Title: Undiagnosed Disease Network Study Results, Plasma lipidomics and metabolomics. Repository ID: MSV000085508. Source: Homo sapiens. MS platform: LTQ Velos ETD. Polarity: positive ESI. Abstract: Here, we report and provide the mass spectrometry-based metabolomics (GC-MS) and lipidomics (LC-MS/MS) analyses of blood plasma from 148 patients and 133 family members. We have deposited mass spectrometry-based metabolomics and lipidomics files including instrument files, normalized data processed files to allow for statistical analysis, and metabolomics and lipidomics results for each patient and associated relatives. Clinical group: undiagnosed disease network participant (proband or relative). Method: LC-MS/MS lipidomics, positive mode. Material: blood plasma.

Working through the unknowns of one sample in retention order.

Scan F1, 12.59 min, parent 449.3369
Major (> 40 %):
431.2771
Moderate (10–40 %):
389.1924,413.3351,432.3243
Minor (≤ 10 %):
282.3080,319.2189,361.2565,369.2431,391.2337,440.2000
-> Best ion formula, uncertain: C26H45N2O4+. A better scan would help confirm this. Much of the strong signal is not assigned to this ion.

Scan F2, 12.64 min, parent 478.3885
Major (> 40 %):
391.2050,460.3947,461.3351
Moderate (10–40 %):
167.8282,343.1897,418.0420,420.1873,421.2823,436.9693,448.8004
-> Best ion formula, uncertain: C29H52NO4+. Much of the strong signal is not assigned to this ion.

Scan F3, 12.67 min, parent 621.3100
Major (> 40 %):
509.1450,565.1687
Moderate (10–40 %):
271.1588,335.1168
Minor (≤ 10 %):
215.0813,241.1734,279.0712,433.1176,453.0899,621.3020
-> Composition C33H51O7P2+; not identified further. A better scan would help confirm this. Much of the strong signal is not assigned to this ion.

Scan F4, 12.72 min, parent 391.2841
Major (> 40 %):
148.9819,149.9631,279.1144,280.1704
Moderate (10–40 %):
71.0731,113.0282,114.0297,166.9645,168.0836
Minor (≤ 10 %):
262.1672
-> Best ion formula, uncertain: C24H39O4+. A better scan would help confirm this. Much of the strong signal is not assigned to this ion.

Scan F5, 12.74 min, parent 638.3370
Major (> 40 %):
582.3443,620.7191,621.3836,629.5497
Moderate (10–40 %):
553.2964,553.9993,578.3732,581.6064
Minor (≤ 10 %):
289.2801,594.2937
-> Best ion formula, uncertain: C33H54NO7P2+. Another ion of the same compound would help confirm this. Much of the strong signal is not assigned to this ion.

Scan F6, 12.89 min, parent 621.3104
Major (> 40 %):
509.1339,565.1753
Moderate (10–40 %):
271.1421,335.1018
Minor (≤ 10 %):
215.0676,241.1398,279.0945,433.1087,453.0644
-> Composition C33H51O7P2+; not identified further. A better scan would help confirm this. Much of the strong signal is not assigned to this ion.

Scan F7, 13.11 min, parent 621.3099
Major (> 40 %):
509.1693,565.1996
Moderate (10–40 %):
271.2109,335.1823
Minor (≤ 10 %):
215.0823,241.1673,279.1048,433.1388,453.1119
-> Composition C33H51O7P2+; not identified further. A better scan would help confirm this. Much of the strong signal is not assigned to this ion.

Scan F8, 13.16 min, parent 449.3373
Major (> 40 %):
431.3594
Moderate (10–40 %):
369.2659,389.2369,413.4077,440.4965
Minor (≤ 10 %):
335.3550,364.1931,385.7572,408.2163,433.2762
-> Best ion formula, uncertain: C26H45N2O4+. A better scan would help confirm this. Much of the strong signal is not assigned to this ion.

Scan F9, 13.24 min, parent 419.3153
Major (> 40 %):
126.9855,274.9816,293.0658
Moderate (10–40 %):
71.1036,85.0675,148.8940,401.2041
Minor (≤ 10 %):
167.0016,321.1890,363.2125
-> Composition C26H43O4+; not identified further. A better scan would help confirm this. Much of the strong signal is not assigned to this ion.

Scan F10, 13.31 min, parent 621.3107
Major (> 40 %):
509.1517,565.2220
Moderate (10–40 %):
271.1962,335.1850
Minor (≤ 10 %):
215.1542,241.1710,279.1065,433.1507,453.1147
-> Composition C33H51O7P2+; not identified further. A better scan would help confirm this. Much of the strong signal is not assigned to this ion.

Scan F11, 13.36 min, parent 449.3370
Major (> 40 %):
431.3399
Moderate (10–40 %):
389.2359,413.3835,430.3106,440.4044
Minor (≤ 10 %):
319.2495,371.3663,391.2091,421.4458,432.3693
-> Best ion formula, uncertain: C26H45N2O4+. A better scan would help confirm this. Much of the strong signal is not assigned to this ion.

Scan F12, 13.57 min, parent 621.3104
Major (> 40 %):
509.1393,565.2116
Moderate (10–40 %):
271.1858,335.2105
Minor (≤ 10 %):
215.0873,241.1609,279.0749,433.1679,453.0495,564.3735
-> Composition C33H51O7P2+; not identified further. A better scan would help confirm this. Much of the strong signal is not assigned to this ion.

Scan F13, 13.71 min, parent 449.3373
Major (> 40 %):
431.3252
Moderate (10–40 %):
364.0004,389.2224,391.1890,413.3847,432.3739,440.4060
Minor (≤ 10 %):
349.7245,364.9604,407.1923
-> Best ion formula, uncertain: C26H45N2O4+. Much of the strong signal is not assigned to this ion.

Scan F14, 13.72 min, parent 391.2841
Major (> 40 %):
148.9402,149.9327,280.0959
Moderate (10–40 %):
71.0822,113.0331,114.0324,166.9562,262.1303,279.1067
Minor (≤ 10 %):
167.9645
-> Best ion formula, uncertain: C24H39O4+. A better scan would help confirm this. Much of the strong signal is not assigned to this ion.

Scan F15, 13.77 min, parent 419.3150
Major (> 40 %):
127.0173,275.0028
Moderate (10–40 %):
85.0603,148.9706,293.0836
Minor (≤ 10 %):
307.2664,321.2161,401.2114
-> Composition C26H43O4+; not identified further. A better scan would help confirm this. Much of the strong signal is not assigned to this ion.
